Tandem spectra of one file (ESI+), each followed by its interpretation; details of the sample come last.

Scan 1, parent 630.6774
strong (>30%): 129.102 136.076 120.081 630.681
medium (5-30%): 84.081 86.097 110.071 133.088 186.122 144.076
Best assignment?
Small ions: 136.076 C8H10NO+, 129.102 C6H13N2O+, 120.081 C8H10N+, 110.071 C5H8N3+, 86.097 C5H12N+, 84.081 C5H10N+. Commonly read as 136.076 (tyrosine immonium), 120.081 (phenylalanine immonium), 110.071 (histidine immonium), though other structures fit. No formula scored well. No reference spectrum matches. It comes off at 4.4 min.

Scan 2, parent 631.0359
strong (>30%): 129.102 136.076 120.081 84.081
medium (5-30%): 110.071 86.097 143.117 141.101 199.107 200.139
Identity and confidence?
Small ions: 136.076 C8H10NO+, 120.081 C8H10N+, 110.071 C5H8N3+, 86.097 C5H12N+, 84.081 C5H10N+. Commonly read as 136.076 (tyrosine immonium), 120.081 (phenylalanine immonium), 110.071 (histidine immonium), though other structures fit. No formula scored well. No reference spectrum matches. It comes off at 4.4 min.

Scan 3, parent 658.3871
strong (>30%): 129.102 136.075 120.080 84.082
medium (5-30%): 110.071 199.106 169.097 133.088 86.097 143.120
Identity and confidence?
Small ions: 169.097 C8H13N2O2+, 136.075 C8H10NO+, 129.102 C6H13N2O+, 120.080 C8H10N+, 110.071 C5H8N3+. Commonly read as 136.075 (tyrosine immonium), 120.080 (phenylalanine immonium), 110.071 (histidine immonium), though other structures fit. No formula scored well. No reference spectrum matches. It comes off at 4.4 min.

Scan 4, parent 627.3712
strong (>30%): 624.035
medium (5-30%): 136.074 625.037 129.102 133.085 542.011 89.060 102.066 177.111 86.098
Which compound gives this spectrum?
Small ions: 102.066 C3H8N3O+, 89.060 C4H9O2+. No formula scored well. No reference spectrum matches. It comes off at 4.6 min.

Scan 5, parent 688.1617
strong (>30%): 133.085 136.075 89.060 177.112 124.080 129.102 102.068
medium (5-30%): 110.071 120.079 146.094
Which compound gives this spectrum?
Small ions: 129.102 C6H13N2O+, 110.071 C5H8N3+, 89.060 C4H9O2+. Commonly read as 110.071 (histidine immonium), 89.060 (polyethylene glycol unit), though other structures fit. No formula scored well. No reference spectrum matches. It comes off at 4.6 min.

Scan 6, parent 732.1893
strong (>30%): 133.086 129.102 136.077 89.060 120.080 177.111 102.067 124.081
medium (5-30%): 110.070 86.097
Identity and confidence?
Small ions: 133.086 C6H13O3+, 120.080 C8H10N+, 110.070 C5H8N3+, 89.060 C4H9O2+, 86.097 C5H12N+. Commonly read as 133.086 (polyethylene glycol unit), 120.080 (phenylalanine immonium), 110.070 (histidine immonium), though other structures fit. No formula scored well. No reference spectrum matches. It comes off at 4.7 min.

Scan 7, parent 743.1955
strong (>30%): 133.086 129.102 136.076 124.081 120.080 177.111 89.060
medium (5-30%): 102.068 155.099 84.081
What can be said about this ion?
Small ions: 136.076 C8H10NO+, 133.086 C6H13O3+, 120.080 C8H10N+, 89.060 C4H9O2+, 84.081 C5H10N+. Commonly read as 136.076 (tyrosine immonium), 133.086 (polyethylene glycol unit), 120.080 (phenylalanine immonium), though other structures fit. No formula scored well. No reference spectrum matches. It comes off at 4.7 min.

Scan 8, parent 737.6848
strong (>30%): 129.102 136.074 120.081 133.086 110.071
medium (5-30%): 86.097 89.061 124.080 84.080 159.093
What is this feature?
Small ions: 133.086 C6H13O3+, 129.102 C6H13N2O+, 120.081 C8H10N+, 110.071 C5H8N3+, 86.097 C5H12N+, 84.080 C5H10N+. Commonly read as 133.086 (polyethylene glycol unit), 120.081 (phenylalanine immonium), 110.071 (histidine immonium), though other structures fit. No formula scored well. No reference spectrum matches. It comes off at 4.7 min.

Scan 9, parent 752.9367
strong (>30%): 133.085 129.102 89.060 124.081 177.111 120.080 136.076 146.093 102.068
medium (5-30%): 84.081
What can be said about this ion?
Small ions: 136.076 C8H10NO+, 120.080 C8H10N+. Commonly read as 136.076 (tyrosine immonium), 120.080 (phenylalanine immonium), though other structures fit. No formula scored well. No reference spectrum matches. It comes off at 4.7 min.

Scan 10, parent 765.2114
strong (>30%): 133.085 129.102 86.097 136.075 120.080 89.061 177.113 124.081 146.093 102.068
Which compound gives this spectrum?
Small ions: 120.080 C8H10N+, 86.097 C5H12N+. Commonly read as 120.080 (phenylalanine immonium), 86.097 (leucine or isoleucine immonium), though other structures fit. No formula scored well. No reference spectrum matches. It comes off at 4.7 min.

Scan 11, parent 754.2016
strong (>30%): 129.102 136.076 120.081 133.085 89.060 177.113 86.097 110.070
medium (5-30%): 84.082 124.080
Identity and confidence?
Small ions: 120.081 C8H10N+, 89.060 C4H9O2+. Commonly read as 120.081 (phenylalanine immonium), 89.060 (polyethylene glycol unit), though other structures fit. No formula scored well. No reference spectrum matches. It comes off at 4.7 min.

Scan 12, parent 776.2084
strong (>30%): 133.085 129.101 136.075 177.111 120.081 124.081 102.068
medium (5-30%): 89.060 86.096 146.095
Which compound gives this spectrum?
Small ions: 120.081 C8H10N+, 89.060 C4H9O2+, 86.096 C5H12N+. Commonly read as 120.081 (phenylalanine immonium), 89.060 (polyethylene glycol unit), 86.096 (leucine or isoleucine immonium), though other structures fit. No formula scored well. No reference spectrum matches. It comes off at 4.7 min.

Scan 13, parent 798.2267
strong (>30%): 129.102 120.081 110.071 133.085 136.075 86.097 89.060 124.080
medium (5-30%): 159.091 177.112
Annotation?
Small ions: 159.091 C10H11N2+, 129.102 C6H13N2O+, 120.081 C8H10N+, 110.071 C5H8N3+, 86.097 C5H12N+. Commonly read as 159.091 (tryptophan immonium), 120.081 (phenylalanine immonium), 110.071 (histidine immonium), though other structures fit. No formula scored well. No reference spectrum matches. It comes off at 4.8 min.

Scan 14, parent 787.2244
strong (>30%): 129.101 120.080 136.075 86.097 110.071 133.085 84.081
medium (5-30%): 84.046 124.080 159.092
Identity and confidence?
Small ions: 159.092 C10H11N2+, 120.080 C8H10N+, 110.071 C5H8N3+, 84.081 C5H10N+. Commonly read as 159.092 (tryptophan immonium), 120.080 (phenylalanine immonium), 110.071 (histidine immonium), though other structures fit. No formula scored well. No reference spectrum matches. It comes off at 4.8 min.

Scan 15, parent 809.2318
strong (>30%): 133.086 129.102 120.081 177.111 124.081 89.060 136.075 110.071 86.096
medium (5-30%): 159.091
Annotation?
Small ions: 159.091 C10H11N2+, 133.086 C6H13O3+, 129.102 C6H13N2O+, 120.081 C8H10N+, 110.071 C5H8N3+, 89.060 C4H9O2+, 86.096 C5H12N+. Commonly read as 159.091 (tryptophan immonium), 133.086 (polyethylene glycol unit), 120.081 (phenylalanine immonium), though other structures fit. No formula scored well. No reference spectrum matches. It comes off at 4.8 min.

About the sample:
Organism or sample type: Homo sapiens
Mass spectrometer: impact
Material: intestinal biopsy
Clinical group: inflammatory bowel disease
